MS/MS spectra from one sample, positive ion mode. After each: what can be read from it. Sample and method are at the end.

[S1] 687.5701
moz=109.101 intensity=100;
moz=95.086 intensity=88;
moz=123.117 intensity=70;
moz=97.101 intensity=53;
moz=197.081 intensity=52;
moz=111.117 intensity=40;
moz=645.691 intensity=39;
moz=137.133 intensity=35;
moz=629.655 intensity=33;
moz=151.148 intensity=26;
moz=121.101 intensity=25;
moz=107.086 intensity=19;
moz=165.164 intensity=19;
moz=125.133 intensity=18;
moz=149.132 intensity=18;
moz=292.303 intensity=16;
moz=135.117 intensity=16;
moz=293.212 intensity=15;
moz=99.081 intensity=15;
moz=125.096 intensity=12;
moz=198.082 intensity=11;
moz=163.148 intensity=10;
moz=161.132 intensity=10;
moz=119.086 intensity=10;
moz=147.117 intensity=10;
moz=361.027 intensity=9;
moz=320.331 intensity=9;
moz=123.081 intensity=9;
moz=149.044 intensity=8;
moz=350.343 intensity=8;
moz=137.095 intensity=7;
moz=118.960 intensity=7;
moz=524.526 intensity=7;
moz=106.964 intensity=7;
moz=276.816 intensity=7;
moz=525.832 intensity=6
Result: By mass alone: 165.164 C12H21+, 151.148 C11H19+, 147.117 C11H15+, 137.133 C10H17+, 135.117 C10H15+, 125.133 C9H17+, 123.117 C9H15+, 123.081 C8H11O+, 121.101 C9H13+, 119.086 C9H11+, 111.117 C8H15+, 109.101 C8H13+, 107.086 C8H11+, 97.101 C7H13+, 95.086 C7H11+. Candidate ion formulas, none certain: C40H80O6P+ (score 0.13, explains 86%); C47H75O3+ (score 0.09, explains 79%). RT 4054 s.

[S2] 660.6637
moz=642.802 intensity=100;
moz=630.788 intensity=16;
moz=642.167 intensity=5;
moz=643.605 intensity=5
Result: Ion formula C44H86NO2+; adduct and structure open. This scan alone may not settle the call. Some main peaks are unassigned, so the spectrum may be mixed. RT 4020 s.

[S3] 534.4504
moz=109.102 intensity=100 annotation=C8H13+;
moz=95.086 intensity=90 annotation=C7H11+;
moz=97.101 intensity=79 annotation=C7H13+;
moz=123.117 intensity=78 annotation=C9H15+;
moz=137.132 intensity=53 annotation=C10H17+;
moz=337.196 intensity=41;
moz=296.332 intensity=35 annotation=C20H42N+;
moz=103.040 intensity=34 annotation=C4H7O3+;
moz=203.199 intensity=33;
moz=419.652 intensity=32;
moz=441.337 intensity=32;
moz=226.075 intensity=30;
moz=468.255 intensity=29;
moz=304.725 intensity=28
Result: Tentative composition C33H60NO4+. Estimated probability 0.74. RT 4017 s.

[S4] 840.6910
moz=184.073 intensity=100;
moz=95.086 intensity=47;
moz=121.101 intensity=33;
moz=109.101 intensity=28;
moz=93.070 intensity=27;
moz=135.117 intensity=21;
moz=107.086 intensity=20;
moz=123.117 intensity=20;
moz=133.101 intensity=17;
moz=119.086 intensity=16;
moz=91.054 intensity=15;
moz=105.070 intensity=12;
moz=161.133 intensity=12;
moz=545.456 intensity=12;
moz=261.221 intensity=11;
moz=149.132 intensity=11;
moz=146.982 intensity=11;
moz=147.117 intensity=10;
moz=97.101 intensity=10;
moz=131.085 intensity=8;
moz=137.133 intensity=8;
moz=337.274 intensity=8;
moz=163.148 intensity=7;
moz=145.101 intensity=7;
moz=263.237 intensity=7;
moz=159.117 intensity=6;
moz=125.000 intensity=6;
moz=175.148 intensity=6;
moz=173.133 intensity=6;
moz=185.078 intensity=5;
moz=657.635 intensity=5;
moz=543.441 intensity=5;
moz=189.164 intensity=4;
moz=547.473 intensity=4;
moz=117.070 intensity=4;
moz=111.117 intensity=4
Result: By mass alone: 173.133 C13H17+, 163.148 C12H19+, 161.133 C12H17+, 159.117 C12H15+, 149.132 C11H17+, 147.117 C11H15+, 145.101 C11H13+, 137.133 C10H17+, 135.117 C10H15+, 133.101 C10H13+, 131.085 C10H11+, 123.117 C9H15+, 121.101 C9H13+, 119.086 C9H11+, 109.101 C8H13+, 107.086 C8H11+, 105.070 C8H9+, 97.101 C7H13+, 95.086 C7H11+, 93.070 C7H9+, 91.054 C7H7+. RT 4055 s.

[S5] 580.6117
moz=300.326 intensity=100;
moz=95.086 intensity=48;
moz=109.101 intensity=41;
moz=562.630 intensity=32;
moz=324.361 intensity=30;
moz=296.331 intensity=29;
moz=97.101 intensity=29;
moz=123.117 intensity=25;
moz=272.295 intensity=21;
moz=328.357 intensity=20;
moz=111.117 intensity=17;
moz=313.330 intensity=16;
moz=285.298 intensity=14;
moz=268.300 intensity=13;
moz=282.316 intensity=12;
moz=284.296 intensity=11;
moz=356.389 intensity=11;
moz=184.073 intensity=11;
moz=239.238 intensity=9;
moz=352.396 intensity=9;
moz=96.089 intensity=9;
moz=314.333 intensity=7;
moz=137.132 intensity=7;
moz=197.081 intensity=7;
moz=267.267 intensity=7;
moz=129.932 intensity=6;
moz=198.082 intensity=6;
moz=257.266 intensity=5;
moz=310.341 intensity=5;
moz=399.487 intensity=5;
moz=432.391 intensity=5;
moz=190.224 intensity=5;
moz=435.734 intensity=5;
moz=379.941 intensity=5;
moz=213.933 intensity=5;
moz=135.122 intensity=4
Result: By mass alone: 137.132 C10H17+, 123.117 C9H15+, 111.117 C8H15+, 109.101 C8H13+, 97.101 C7H13+, 95.086 C7H11+. RT 4051 s.

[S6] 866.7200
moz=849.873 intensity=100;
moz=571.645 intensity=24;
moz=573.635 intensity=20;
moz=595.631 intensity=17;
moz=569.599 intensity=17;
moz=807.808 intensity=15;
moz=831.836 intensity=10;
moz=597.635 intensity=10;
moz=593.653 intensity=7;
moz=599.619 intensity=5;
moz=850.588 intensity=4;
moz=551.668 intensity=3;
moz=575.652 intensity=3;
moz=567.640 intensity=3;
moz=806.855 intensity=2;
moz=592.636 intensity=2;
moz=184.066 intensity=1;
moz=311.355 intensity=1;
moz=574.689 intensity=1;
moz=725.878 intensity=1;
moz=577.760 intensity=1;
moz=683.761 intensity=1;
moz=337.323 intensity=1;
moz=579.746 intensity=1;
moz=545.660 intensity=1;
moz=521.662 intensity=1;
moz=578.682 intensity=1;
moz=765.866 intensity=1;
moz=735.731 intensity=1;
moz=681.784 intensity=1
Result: Tentative composition C55H96NO6+. Some main peaks are unassigned, so the spectrum may be mixed. RT 4065 s.

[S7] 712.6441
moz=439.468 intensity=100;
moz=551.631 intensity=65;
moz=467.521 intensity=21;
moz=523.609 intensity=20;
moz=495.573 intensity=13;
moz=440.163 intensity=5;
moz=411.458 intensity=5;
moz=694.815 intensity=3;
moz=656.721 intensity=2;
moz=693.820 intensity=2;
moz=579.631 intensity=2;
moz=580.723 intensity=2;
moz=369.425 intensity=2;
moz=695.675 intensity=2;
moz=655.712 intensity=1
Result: Tentative composition C43H86NO6+. RT 4048 s.

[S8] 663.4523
moz=607.467 intensity=100;
moz=551.429 intensity=15 annotation=C40H55O+;
moz=645.750 intensity=9;
moz=644.807 intensity=9;
moz=608.187 intensity=4;
moz=646.655 intensity=2;
moz=293.345 intensity=1;
moz=296.365 intensity=1;
moz=383.384 intensity=1
Result: Likely Tris(2,4-di-tert-butylphenyl)phosphate, CC(C)(C)c1ccc(OP(=O)(Oc2ccc(C(C)(C)C)cc2C(C)(C)C)Oc2ccc(C(C)(C)C)cc2C(C)(C)C)c(C(C)(C)C)c1 (C42H63O4P, [M+H]+). This scan alone may not settle the call. Estimated probability 0.74. RT 4017 s.
Ranked candidates for C42H63O4P [M+H]+: Tris(2,4-di-tert-butylphenyl)phosphate, CC(C)(C)c1ccc(OP(=O)(Oc2ccc(C(C)(C)C)cc2C(C)(C)C)Oc2ccc(C(C)(C)C)cc2C(C)(C)C)c(C(C)(C)C)c1: 0.74 | tris(3,5-ditert-butylphenyl) phosphate, CC(C)(C)c1cc(OP(=O)(Oc2cc(C(C)(C)C)cc(C(C)(C)C)c2)Oc2cc(C(C)(C)C)cc(C(C)(C)C)c2)cc(C(C)(C)C)c1: 0.04 | other: 0.22

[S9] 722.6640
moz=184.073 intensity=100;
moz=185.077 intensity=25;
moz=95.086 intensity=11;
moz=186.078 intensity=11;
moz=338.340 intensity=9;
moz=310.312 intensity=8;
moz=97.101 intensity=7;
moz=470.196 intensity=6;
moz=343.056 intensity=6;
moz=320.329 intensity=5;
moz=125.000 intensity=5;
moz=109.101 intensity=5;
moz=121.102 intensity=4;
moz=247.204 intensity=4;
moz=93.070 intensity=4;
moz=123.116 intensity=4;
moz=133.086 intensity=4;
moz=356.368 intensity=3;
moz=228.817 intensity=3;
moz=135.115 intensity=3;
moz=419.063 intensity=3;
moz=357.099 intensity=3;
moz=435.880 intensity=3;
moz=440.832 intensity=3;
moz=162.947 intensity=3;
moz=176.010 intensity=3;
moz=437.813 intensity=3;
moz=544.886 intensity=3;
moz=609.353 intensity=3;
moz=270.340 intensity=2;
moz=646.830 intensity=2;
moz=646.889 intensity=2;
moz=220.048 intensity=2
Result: By mass alone: 97.101 C7H13+, 95.086 C7H11+. RT 4018 s.

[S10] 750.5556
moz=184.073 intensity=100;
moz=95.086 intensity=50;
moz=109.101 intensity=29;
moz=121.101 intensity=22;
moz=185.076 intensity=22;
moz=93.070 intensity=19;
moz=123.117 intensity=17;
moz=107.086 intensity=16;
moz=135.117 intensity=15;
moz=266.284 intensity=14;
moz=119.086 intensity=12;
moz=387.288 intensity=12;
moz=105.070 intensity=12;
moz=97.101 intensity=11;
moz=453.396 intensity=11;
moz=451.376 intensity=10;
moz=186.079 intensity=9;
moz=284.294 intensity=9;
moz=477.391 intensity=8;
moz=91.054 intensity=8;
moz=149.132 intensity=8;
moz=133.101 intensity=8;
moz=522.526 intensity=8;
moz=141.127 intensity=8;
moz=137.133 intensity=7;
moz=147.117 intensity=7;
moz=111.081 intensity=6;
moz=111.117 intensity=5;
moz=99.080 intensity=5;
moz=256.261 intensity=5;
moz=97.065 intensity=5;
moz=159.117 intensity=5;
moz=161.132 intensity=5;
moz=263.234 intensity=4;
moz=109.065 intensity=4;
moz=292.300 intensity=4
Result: By mass alone: 147.117 C11H15+, 137.133 C10H17+, 135.117 C10H15+, 133.101 C10H13+, 123.117 C9H15+, 121.101 C9H13+, 119.086 C9H11+, 111.117 C8H15+, 109.101 C8H13+, 107.086 C8H11+, 105.070 C8H9+, 97.101 C7H13+, 95.086 C7H11+, 93.070 C7H9+, 91.054 C7H7+. RT 4036 s.

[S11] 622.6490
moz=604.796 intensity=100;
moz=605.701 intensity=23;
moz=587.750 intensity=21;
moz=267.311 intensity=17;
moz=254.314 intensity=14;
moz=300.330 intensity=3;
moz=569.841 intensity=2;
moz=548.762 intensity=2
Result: Ion formula C41H84NO2+; adduct and structure open. This scan alone may not settle the call. RT 4025 s.

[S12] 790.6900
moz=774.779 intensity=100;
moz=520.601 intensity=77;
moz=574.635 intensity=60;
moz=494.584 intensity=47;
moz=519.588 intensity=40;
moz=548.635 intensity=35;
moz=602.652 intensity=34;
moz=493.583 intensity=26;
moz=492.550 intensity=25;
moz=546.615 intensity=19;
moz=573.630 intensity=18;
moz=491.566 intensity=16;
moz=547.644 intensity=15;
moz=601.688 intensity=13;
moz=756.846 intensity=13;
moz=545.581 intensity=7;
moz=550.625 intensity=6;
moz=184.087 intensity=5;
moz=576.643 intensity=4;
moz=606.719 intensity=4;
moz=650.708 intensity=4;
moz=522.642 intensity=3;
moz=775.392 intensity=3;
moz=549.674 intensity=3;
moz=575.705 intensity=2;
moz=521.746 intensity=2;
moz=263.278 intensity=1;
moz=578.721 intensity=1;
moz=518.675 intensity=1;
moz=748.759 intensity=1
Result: Ion formula C49H92NO6+; adduct and structure open. This scan alone may not settle the call. RT 4065 s.

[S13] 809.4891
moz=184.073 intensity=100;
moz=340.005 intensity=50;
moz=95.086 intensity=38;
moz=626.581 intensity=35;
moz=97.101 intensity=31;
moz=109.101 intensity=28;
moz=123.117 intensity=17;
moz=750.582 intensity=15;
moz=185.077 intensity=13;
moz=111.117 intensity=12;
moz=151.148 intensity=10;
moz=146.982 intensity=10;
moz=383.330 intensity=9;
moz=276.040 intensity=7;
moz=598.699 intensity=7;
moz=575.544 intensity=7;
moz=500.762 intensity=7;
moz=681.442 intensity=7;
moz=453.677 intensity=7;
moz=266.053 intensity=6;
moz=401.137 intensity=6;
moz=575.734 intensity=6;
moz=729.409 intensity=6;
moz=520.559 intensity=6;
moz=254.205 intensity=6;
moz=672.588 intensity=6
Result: By mass alone: 151.148 C11H19+, 123.117 C9H15+, 111.117 C8H15+, 109.101 C8H13+, 97.101 C7H13+, 95.086 C7H11+. RT 4041 s.

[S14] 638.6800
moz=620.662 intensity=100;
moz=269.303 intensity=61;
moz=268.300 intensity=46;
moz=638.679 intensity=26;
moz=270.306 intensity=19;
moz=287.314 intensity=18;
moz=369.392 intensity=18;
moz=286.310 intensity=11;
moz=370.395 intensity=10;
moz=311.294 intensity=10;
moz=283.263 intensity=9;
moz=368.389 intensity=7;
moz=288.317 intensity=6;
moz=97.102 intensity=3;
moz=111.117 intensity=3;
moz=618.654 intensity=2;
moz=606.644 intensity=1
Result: Tentative composition C42H88NO2+. This scan alone may not settle the call. RT 4026 s.

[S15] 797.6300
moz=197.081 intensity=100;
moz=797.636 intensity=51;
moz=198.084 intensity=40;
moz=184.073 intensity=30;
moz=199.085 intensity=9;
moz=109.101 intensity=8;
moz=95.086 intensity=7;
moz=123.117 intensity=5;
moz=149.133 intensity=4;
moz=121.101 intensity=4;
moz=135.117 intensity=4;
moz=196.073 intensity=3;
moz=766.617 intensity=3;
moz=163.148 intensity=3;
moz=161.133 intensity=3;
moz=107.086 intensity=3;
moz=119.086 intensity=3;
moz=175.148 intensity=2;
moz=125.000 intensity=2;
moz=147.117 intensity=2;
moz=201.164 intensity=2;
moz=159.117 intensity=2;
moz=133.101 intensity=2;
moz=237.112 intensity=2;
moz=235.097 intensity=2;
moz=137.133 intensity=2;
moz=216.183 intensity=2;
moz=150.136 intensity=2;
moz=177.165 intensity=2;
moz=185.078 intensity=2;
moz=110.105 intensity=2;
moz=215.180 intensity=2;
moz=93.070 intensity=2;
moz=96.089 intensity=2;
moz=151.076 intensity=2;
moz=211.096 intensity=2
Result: By mass alone: 123.117 C9H15+, 109.101 C8H13+, 95.086 C7H11+. RT 4048 s.

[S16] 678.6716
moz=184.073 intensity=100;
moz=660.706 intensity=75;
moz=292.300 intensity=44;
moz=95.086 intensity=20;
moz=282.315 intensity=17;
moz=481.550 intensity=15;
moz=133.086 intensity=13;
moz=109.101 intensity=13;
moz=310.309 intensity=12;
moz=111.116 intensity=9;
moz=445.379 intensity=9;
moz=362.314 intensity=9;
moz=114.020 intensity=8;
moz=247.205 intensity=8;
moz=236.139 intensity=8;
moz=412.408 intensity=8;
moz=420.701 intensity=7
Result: By mass alone: 111.116 C8H15+, 95.086 C7H11+. RT 4021 s.

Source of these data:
Species: Mus musculus; MERS coronavirus
MS platform: LTQ Orbitrap Velos
Sample: treatment: icMERS-CoV MA1 infection, 5x10^4 pfu; time: day 2; material: lung; dose: 5x10^4 pfu; method: lipidomics LC-MS/MS positive mode, LTQ Orbitrap Velos, HSS T3; strain: C57BL/6J-hDPP4
Project: Mouse lung lipidome response to an icMERS coronavirus MM001
Keywords: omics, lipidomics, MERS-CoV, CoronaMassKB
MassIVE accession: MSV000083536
